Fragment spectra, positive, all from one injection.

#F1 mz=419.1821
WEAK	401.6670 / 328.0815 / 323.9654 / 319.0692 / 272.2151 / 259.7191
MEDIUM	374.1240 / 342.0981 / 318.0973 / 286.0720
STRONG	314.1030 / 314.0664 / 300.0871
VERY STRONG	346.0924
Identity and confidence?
Losses from the precursor: C2H7N to 374.1240. Ranked ion formulas (unconfirmed): C21H27N2O7+ (score 0.72, explains 70%). If right, neutral C21H26N2O7, [M+H]+. If C21H27N2O7+: fragments: 374.1240 C19H20NO7+, 346.0924 C17H16NO7+, 342.0981 C18H16NO6+, 318.0973 C16H16NO6+, 314.1030 C17H16NO5+, 300.0871 C16H14NO5+, 286.0720 C15H12NO5+. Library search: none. Retention 522 s.

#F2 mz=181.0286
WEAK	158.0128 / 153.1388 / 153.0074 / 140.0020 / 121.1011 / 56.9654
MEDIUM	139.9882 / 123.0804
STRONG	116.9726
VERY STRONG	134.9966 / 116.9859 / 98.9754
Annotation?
Reads as inorganic or metal-containing ion. (p = 0.80). Retention 590 s.

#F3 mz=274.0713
WEAK	229.1988 / 220.2275 / 110.1046 / 104.9640 / 92.1042 / 59.9156
STRONG	256.0607 [C14H10NO4+]
VERY STRONG	274.0713 [precursor]
Annotation?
Best ion formula, uncertain: C14H12NO5+. (p = 0.71). Retention 591 s.

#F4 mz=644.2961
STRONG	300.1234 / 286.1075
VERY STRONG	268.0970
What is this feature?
Ranked ion formulas (unconfirmed): C32H48NNaO9P+ (score 0.11, explains 96%). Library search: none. Retention 625 s.

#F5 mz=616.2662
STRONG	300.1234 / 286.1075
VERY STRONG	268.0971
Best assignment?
No confident formula. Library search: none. Retention 626 s.

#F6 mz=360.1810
WEAK	287.1105 / 248.8132 / 123.0803 [C8H11O+] / 101.0597 [C5H9O2+] / 99.0442 [C5H7O2+] / 97.9784 / 95.0856 [C7H11+] / 91.8898 / 85.0411 / 83.9566
MEDIUM	269.1003 / 74.0968 [C4H12N+]
VERY STRONG	149.0600 [C9H9O2+]
Best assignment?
Best ion formula, uncertain: C20H26NO5+. (p = 0.73). Retention 685 s.

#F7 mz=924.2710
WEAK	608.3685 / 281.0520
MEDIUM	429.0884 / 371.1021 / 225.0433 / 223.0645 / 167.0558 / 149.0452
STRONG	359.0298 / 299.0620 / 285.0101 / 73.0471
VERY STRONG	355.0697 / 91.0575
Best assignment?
Reads as siloxane background ion. (p = 0.95). Retention 766 s.

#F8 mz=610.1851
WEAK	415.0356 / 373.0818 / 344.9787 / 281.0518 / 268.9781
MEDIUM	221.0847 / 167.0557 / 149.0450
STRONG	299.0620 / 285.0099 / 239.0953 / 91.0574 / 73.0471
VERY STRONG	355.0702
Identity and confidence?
Reads as siloxane background ion. (p = 0.95). Retention 856 s.

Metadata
Instrument: Q Exactive
Preparation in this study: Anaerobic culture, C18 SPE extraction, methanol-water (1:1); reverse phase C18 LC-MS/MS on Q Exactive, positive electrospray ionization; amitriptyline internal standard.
Sample metadata: method: C18 reverse phase, positive mode, Q Exactive; run type: pooled QC
Study: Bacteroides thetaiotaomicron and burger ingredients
